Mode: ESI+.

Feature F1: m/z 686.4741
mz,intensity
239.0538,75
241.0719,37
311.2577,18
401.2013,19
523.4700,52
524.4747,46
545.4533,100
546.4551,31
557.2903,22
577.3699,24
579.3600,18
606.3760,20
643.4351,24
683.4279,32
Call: Losses from the precursor: C2H8NO4P to 545.4533. Probably PE 32:3, C37H68NO8P, as [M+H]+. RT 666 s.

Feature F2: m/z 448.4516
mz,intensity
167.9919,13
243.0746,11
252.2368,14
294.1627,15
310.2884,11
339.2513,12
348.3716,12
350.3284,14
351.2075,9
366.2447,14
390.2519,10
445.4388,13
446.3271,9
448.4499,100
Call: Ion formula probably C30H58NO+. This scan alone may not settle the call. RT 653 s.

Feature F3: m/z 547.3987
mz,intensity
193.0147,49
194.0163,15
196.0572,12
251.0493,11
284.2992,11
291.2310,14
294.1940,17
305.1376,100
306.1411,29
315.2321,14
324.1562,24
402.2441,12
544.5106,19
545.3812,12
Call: Ion C33H55O6+, likely [M+H]+ of C33H54O6; structure open. RT 649 s.

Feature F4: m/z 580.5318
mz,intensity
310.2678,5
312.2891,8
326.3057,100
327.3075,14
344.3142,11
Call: Ion formula probably C36H70NO4+. This scan alone may not settle the call. Estimated probability 0.75. RT 664 s.

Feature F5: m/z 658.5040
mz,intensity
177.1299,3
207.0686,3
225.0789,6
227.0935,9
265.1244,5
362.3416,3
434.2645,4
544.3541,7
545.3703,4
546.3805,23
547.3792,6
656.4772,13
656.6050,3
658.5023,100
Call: Ion formula probably C38H69NNaO6+. Another ion of the same compound would help confirm this. RT 633 s.

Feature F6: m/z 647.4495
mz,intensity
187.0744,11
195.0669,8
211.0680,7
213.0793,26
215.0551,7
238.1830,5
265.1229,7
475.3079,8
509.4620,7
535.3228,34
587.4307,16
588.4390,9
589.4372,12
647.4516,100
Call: Losses from the precursor: C2H4O2 to 587.4307. Ion formula probably C36H64NaO8+. This scan alone may not settle the call. RT 624 s.

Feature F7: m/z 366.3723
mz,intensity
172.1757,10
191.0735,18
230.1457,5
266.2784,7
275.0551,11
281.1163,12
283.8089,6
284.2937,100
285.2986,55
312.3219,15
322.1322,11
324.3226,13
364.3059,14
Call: Ion formula probably C24H48NO+. RT 642 s.

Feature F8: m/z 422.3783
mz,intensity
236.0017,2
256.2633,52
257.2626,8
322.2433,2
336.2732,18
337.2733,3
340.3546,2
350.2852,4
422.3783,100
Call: Ion formula probably C30H48N+. This scan alone may not settle the call. RT 639 s.

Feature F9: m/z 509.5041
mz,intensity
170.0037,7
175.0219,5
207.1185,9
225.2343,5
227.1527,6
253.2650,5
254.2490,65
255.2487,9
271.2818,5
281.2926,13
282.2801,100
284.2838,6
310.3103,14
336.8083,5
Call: Main product ions: 310.3103 C20H40NO+, 282.2801 C18H36NO+. Ion formula probably C32H65N2O2+. Estimated probability 0.56. RT 637 s.

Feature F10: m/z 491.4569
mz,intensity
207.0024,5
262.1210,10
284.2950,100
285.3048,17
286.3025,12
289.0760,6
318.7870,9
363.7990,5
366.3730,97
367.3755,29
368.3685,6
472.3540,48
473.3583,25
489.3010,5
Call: Ion formula probably C31H59N2O2+. Estimated probability 0.57. RT 638 s.
Possible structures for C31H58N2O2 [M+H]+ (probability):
N-cyclohexyl-N-(cyclohexylcarbamoyl)octadecanamide, CCCCCCCCCCCCCCCCCC(=O)N(C(=O)NC1CCCCC1)C1CCCCC1, p=0.20
other, p=0.80

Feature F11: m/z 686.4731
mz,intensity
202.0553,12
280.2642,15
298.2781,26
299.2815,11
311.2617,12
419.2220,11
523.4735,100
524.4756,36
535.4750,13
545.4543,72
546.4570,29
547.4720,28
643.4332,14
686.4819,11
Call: Losses from the precursor: C2H8NO4P to 545.4543. Assigned ions: 545.4543 C35H61O4+, 523.4735 C33H63O4+. Tentatively the lipid PE 32:3 (C37H68NO8P, [M+H]+). Estimated probability 0.57. RT 635 s.

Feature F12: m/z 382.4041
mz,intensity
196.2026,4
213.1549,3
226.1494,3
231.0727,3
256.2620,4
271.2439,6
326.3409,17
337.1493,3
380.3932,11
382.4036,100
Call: Losses from the precursor: C4H8 to 326.3409. Assigned ions: 326.3409 C21H44NO+, 256.2620 C16H34NO+. Ion formula probably C25H52NO+. RT 625 s.

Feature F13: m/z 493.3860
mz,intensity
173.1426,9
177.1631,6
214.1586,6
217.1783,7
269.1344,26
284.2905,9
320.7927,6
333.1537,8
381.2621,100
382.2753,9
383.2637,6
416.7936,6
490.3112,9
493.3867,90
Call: Ion C28H54NaO5+, likely [M+Na]+ of C28H54O5; structure open. This scan alone may not settle the call. Estimated probability 0.78. RT 630 s.
Possible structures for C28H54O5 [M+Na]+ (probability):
2-ethylhexyl 6-[6-(2-ethylhexoxy)-6-oxohexoxy]hexanoate, CCCCC(CC)COC(=O)CCCCCOCCCCCC(=O)OCC(CC)CCCC, p=0.17
other, p=0.83

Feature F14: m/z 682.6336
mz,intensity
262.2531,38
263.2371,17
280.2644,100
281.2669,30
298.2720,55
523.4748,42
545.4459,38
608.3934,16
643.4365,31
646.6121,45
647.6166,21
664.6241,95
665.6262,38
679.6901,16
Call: Losses from the precursor: H2O to 664.6241, 2 H2O to 646.6121. The ion is C42H84NO5+. This scan alone may not settle the call. RT 633 s.

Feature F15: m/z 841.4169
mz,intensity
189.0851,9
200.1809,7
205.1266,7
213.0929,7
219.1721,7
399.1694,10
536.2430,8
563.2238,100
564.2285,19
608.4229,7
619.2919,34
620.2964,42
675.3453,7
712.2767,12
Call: Ion formula probably C49H61O12+. This scan alone may not settle the call. RT 646 s.

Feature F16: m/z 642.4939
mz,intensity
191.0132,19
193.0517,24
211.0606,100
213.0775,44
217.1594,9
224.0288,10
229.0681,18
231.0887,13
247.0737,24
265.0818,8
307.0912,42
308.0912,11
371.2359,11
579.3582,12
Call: Ion formula probably C36H68NO8+. Another ion of the same compound would help confirm this. Estimated probability 0.75. RT 626 s.

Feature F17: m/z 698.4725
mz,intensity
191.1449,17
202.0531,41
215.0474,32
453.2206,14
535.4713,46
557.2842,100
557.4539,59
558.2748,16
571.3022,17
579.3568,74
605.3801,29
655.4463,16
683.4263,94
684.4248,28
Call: Losses from the precursor: C2H8NO4P to 557.4539. Ion formula probably C36H70NNaO8P+. Another ion of the same compound would help confirm this. Much of the strong signal is not assigned to this ion. RT 665 s.

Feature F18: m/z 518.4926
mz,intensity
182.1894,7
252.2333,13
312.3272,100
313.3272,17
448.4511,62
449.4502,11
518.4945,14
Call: Ion formula probably C34H64NO2+. This scan alone may not settle the call. Estimated probability 0.80. RT 641 s.

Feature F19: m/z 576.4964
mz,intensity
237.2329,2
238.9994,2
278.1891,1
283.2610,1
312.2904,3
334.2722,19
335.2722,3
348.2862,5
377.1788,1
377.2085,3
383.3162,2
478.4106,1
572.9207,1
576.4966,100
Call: Candidate ion formulas, none certain: C36H66NO4+ (score 0.26, explains 37%). RT 653 s.

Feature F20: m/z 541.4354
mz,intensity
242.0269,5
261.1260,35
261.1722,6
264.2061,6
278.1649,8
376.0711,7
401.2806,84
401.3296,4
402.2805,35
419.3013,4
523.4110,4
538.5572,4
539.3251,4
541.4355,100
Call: Ion formula probably C30H63NaO4P+. This scan alone may not settle the call. Estimated probability 0.69. RT 669 s.

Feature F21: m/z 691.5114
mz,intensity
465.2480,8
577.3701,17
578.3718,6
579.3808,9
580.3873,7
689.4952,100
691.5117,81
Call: Ion formula probably C39H72NaO8+. Another ion of the same compound would help confirm this. RT 663 s.

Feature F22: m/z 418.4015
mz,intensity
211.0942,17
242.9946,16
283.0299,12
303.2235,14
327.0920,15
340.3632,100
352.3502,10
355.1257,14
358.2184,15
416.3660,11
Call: Ion formula probably C26H53NNaO+. Another ion of the same compound would help confirm this. Much of the strong signal is not assigned to this ion. RT 648 s.

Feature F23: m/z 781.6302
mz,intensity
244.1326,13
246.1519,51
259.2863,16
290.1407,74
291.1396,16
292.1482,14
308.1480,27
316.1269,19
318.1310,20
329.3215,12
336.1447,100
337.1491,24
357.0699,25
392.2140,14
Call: Ion formula probably C45H85N2O8+. Another ion of the same compound would help confirm this. RT 661 s.

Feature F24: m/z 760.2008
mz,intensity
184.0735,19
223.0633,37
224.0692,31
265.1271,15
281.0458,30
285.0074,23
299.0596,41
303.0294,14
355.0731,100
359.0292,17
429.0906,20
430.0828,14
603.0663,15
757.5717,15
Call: Likely siloxane background ion. This scan alone may not settle the call. Estimated probability 0.93. RT 648 s.

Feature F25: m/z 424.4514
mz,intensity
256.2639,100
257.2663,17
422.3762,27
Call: [M+H]+ of C28H57NO; a weak lead is N-dodecylhexadecanamide, CCCCCCCCCCCCCCCC(=O)NCCCCCCCCCCCC or something close to it. This scan alone may not settle the call. Estimated probability 0.65. RT 640 s.
Possible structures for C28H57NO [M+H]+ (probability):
N-dodecylhexadecanamide, CCCCCCCCCCCCCCCC(=O)NCCCCCCCCCCCC, p=0.65
other, p=0.35

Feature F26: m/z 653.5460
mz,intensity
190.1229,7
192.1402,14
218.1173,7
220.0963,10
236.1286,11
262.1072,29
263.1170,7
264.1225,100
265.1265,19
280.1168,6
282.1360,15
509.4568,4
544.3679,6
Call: Ion formula probably C38H73N2O6+. Another ion of the same compound would help confirm this. Estimated probability 0.63. RT 630 s.

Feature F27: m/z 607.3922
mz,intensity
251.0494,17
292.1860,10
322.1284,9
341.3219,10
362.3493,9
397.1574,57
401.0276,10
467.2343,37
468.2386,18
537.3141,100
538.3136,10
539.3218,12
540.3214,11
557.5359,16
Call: Ion formula probably C38H56O4P+. This scan alone may not settle the call. Estimated probability 0.77. RT 646 s.

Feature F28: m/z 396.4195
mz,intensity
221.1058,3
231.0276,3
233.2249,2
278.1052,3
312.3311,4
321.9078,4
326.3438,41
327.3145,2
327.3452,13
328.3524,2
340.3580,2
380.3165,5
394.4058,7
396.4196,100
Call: Ion formula probably C26H54NO+. This scan alone may not settle the call. RT 641 s.

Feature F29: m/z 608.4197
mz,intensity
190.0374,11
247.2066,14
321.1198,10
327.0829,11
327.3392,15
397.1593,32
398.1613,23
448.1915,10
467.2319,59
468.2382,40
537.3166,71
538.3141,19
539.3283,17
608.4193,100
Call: Ion formula probably C36H60NNaO3P+. Another ion of the same compound would help confirm this. Much of the strong signal is not assigned to this ion. RT 645 s.

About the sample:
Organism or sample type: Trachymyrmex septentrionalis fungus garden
MS platform: maXis
Sample: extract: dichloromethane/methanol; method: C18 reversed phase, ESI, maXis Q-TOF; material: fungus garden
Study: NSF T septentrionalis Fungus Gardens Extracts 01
